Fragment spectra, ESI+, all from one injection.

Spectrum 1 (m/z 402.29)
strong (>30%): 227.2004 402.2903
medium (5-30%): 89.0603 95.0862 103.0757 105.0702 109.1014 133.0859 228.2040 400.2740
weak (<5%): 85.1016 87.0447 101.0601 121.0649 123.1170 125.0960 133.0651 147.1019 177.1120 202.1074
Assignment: Fragments with one fitting formula: 109.1014 C8H13+, 105.0702 C8H9+, 103.0757 C5H11O2+, 95.0862 C7H11+, 89.0603 C4H9O2+, 87.0447 C4H7O2+. Retention 28.1 min.

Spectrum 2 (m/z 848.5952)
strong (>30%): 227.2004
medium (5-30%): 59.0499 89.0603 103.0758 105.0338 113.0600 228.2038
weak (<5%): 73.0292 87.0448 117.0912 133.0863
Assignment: Fragments with one fitting formula: 113.0600 C6H9O2+, 103.0758 C5H11O2+, 89.0603 C4H9O2+, 59.0499 C3H7O+. Retention 28.1 min.

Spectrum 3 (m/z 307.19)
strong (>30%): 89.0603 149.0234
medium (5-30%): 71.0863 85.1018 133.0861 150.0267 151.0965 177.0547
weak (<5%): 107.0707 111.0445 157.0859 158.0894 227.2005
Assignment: Fragments with one fitting formula: 89.0603 C4H9O2+, 85.1018 C6H13+, 71.0863 C5H11+. Retention 28.1 min.

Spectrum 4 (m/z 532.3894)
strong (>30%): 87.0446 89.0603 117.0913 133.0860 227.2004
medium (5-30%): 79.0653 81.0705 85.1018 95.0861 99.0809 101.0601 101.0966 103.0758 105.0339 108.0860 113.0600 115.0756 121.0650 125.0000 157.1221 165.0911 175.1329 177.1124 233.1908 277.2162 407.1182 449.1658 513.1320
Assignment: Fragments with one fitting formula: 121.0650 C8H9O+, 117.0913 C6H13O2+, 115.0756 C6H11O2+, 113.0600 C6H9O2+, 103.0758 C5H11O2+, 101.0966 C6H13O+, 101.0601 C5H9O2+, 99.0809 C6H11O+, 95.0861 C7H11+, 89.0603 C4H9O2+, 87.0446 C4H7O2+, 85.1018 C6H13+, 81.0705 C6H9+. Retention 28.1 min.

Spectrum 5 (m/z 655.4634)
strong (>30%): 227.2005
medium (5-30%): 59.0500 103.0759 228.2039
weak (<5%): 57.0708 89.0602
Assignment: Fragments with one fitting formula: 103.0759 C5H11O2+, 59.0500 C3H7O+. Retention 28.1 min.

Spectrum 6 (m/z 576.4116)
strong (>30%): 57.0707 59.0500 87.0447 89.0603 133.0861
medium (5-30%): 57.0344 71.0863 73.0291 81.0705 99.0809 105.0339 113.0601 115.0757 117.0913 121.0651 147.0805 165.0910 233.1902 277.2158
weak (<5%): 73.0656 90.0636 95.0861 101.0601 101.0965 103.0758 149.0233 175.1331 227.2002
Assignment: Fragments with one fitting formula: 121.0651 C8H9O+, 117.0913 C6H13O2+, 115.0757 C6H11O2+, 113.0601 C6H9O2+, 99.0809 C6H11O+, 89.0603 C4H9O2+, 87.0447 C4H7O2+, 81.0705 C6H9+, 73.0291 C3H5O2+, 71.0863 C5H11+, 59.0500 C3H7O+, 57.0707 C4H9+, 57.0344 C3H5O+. Retention 28.1 min.

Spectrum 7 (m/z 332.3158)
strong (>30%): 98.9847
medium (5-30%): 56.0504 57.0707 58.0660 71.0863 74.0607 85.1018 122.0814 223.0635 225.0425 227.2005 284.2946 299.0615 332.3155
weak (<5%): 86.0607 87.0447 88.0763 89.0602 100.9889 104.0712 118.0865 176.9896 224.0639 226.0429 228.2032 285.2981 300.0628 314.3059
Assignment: Fragments with one fitting formula: 122.0814 C4H12NO3+, 85.1018 C6H13+, 74.0607 C3H8NO+, 71.0863 C5H11+, 58.0660 C3H8N+, 57.0707 C4H9+. Retention 28.1 min.

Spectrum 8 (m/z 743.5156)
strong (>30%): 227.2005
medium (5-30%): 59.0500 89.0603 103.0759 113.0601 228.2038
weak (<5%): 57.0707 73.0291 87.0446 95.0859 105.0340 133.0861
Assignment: Fragments with one fitting formula: 113.0601 C6H9O2+, 103.0759 C5H11O2+, 89.0603 C4H9O2+, 59.0500 C3H7O+. Retention 28.1 min.

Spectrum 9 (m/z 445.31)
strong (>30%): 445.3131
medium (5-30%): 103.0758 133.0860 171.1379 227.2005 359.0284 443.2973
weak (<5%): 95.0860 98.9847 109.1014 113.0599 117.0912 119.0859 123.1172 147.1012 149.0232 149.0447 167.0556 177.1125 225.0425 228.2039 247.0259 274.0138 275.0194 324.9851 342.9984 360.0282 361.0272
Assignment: Fragments with one fitting formula: 117.0912 C6H13O2+, 103.0758 C5H11O2+, 95.0860 C7H11+. Retention 28.1 min.

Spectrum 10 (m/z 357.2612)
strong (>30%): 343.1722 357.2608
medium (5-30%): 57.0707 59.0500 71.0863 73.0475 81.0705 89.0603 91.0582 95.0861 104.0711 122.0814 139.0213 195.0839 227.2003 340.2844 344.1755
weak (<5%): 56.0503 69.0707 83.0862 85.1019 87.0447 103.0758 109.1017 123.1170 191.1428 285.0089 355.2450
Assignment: Fragments with one fitting formula: 123.1170 C9H15+, 122.0814 C4H12NO3+, 109.1017 C8H13+, 104.0711 C4H10NO2+, 103.0758 C5H11O2+, 95.0861 C7H11+, 89.0603 C4H9O2+, 87.0447 C4H7O2+, 85.1019 C6H13+, 83.0862 C6H11+, 81.0705 C6H9+, 71.0863 C5H11+, 69.0707 C5H9+, 59.0500 C3H7O+, 57.0707 C4H9+, 56.0503 C3H6N+. Retention 28.0 min.

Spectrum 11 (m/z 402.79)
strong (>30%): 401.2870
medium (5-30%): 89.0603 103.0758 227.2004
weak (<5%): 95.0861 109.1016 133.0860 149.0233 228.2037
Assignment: Fragments with one fitting formula: 103.0758 C5H11O2+, 89.0603 C4H9O2+. Retention 28.1 min.

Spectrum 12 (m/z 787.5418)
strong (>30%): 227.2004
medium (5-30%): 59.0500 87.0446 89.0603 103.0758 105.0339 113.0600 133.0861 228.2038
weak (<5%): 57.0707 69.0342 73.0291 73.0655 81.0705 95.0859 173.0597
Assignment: Fragments with one fitting formula: 113.0600 C6H9O2+, 103.0758 C5H11O2+, 89.0603 C4H9O2+, 87.0446 C4H7O2+, 59.0500 C3H7O+. Retention 28.1 min.

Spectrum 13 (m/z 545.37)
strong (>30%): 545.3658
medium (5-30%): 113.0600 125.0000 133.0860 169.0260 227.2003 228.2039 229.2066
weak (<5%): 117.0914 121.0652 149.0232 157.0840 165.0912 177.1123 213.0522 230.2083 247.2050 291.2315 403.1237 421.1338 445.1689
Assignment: Fragments with one fitting formula: 121.0652 C8H9O+, 113.0600 C6H9O2+. Retention 28.1 min.

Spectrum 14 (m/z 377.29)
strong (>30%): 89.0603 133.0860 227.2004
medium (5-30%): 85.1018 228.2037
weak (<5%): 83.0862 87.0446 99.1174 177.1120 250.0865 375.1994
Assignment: Fragments with one fitting formula: 89.0603 C4H9O2+, 85.1018 C6H13+. Retention 28.0 min.

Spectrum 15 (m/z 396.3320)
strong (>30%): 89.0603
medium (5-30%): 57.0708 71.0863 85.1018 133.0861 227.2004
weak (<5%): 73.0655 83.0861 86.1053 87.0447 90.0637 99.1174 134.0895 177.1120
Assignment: Fragments with one fitting formula: 89.0603 C4H9O2+, 85.1018 C6H13+, 71.0863 C5H11+, 57.0708 C4H9+. Retention 28.1 min.

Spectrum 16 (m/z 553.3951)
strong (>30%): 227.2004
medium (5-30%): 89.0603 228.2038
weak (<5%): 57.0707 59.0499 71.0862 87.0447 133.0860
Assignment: Fragments with one fitting formula: 89.0603 C4H9O2+. Retention 28.1 min.

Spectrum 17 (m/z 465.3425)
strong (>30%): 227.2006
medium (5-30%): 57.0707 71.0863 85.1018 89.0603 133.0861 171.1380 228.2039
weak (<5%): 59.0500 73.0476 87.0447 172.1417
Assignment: Fragments with one fitting formula: 89.0603 C4H9O2+, 85.1018 C6H13+, 71.0863 C5H11+, 57.0707 C4H9+. Retention 28.1 min.

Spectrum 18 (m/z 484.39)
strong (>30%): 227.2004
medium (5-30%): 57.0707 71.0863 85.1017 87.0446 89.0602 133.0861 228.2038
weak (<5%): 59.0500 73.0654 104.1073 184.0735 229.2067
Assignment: Fragments with one fitting formula: 89.0602 C4H9O2+, 87.0446 C4H7O2+, 85.1017 C6H13+, 71.0863 C5H11+, 57.0707 C4H9+. Retention 28.1 min.

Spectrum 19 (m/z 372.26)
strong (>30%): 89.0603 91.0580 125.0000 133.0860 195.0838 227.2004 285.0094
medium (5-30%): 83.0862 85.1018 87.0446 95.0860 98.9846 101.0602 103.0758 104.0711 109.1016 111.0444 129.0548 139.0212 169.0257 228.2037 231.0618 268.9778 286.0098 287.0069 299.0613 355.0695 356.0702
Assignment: Fragments with one fitting formula: 169.0257 C6H5N2O4+, 111.0444 C6H7O2+, 109.1016 C8H13+, 104.0711 C4H10NO2+, 103.0758 C5H11O2+, 101.0602 C5H9O2+, 95.0860 C7H11+, 89.0603 C4H9O2+, 87.0446 C4H7O2+, 85.1018 C6H13+, 83.0862 C6H11+. Retention 28.1 min.

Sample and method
Species: Theonella swinhoei
Mass spectrometer: Q Exactive
Preparation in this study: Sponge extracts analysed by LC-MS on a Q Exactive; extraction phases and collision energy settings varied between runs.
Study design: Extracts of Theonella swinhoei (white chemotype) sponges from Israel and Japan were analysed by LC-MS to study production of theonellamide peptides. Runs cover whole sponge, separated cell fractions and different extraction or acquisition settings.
Title: Theonella swinhoei (white chemotype)
MassIVE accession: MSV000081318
